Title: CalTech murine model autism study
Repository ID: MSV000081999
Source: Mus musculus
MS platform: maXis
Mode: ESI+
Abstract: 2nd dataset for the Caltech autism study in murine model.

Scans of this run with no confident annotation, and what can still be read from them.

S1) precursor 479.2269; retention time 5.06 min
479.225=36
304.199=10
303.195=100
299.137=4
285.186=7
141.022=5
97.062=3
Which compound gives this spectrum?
Ion formula probably C25H35O9+. (p = 0.77).
Candidates for C25H34O9 [M+H]+, with the chance of each: 4-Hadg, CC12CCC3C(CCC4=C(OC5OC(C(=O)O)C(O)C(O)C5O)C(=O)CCC43C)C1CCC2=O: 15% | not listed: 85%
Fragment ions: 303.195 C19H27O3+ (loss of C6H8O6) | 479.225 C25H35O9+ (precursor)

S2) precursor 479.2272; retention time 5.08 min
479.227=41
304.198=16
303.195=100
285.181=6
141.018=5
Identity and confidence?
Ion formula probably C25H35O9+. This scan alone may not settle the call.

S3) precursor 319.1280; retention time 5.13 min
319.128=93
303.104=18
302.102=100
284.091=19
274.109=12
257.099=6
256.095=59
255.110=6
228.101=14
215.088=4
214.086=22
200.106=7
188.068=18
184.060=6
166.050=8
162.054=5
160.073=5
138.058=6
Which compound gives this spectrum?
Ion formula probably C16H19N2O5+. The call may need more than this one scan.

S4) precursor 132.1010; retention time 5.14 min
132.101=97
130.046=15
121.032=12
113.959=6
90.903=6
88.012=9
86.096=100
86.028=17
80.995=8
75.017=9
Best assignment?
Tentatively Leucine, CC(C)CC(N)C(=O)O or a related isomer (C6H13NO2, [M+H]+). Class: Carboxylic acids and derivatives. This scan alone may not settle the call. (p = 0.56).
Candidates for C6H13NO2 [M+H]+, with the chance of each: Leucine, CC(C)CC(N)C(=O)O: 56% | Isoleucine, CCC(C)C(N)C(=O)O: 5% | not listed: 39%
Fragment ions: 86.096 C5H12N+ (loss of CH2O2) | 132.101 C6H14NO2+ (precursor)

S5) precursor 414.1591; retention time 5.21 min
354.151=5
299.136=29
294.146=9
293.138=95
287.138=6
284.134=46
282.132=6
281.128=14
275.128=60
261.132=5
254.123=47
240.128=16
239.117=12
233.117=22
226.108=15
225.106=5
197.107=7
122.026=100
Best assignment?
Unassigned.

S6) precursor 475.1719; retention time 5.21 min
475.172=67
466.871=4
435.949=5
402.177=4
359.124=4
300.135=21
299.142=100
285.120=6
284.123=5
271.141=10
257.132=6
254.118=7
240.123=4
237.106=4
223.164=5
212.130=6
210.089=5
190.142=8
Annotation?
Unassigned.

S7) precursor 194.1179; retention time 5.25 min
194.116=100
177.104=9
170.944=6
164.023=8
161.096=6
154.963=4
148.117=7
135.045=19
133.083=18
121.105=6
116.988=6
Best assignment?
Ion formula probably C11H16NO2+. This scan alone may not settle the call.

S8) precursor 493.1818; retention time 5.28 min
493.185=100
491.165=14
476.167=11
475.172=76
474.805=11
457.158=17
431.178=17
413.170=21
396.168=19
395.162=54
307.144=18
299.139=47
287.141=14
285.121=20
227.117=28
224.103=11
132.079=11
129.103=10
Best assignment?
Mass differences fit 2 H2O to 457.158. Low-mass fragments fit 132.079 C9H10N+.

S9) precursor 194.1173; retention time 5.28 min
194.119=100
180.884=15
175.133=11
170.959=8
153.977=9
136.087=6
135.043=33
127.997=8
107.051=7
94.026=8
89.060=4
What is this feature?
Mass differences fit C3H9N to 135.043. Low-mass fragments fit 89.060 C4H9O2+.

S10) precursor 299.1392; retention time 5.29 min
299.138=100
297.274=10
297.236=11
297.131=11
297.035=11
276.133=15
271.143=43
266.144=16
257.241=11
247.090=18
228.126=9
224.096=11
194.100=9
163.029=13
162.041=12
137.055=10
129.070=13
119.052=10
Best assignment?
Mass differences fit CO to 271.143. Low-mass fragments fit 129.070 C10H9+.

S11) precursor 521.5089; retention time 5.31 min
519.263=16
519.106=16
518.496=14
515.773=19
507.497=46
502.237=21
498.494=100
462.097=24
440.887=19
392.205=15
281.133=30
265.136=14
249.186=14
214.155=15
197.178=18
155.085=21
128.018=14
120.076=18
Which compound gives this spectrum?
Low-mass fragments fit 155.085 C12H11+.

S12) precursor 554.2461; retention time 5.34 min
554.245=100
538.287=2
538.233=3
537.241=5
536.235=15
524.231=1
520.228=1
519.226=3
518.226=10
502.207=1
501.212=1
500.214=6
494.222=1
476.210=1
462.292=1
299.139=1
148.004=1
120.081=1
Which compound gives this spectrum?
Mass differences fit H2O to 536.235, 3 H2O to 500.214. Low-mass fragments fit 120.081 C8H10N+.

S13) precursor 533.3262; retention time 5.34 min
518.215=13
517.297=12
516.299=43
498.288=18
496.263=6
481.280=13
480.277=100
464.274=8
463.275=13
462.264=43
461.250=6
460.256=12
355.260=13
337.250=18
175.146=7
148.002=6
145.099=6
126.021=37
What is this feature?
Ion formula probably C26H49N2O7S+.

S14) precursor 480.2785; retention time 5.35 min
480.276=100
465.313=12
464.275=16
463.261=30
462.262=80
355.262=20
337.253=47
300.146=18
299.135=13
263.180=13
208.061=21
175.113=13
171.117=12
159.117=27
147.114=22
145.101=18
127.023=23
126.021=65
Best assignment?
Ion formula probably C26H42NO5S+. Possibly formed in the source.

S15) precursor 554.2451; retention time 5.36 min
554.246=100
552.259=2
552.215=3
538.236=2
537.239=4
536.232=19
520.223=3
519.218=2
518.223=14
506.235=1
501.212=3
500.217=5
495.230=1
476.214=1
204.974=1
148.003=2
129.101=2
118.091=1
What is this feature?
Ion formula probably C30H34F2N3O5+. (p = 0.53).
Fragment ions: 129.101 C6H13N2O+ | 476.214 C27H30N3O5+ (loss of C3H4F2) | 518.223 C30H30F2N3O3+ (loss of 2 H2O) | 520.223 C29H31FN3O5+ (loss of CH3F) | 536.232 C30H32F2N3O4+ (loss of H2O) | 537.239 C30H33F2N3O4+• | 554.246 C30H34F2N3O5+ (precursor)
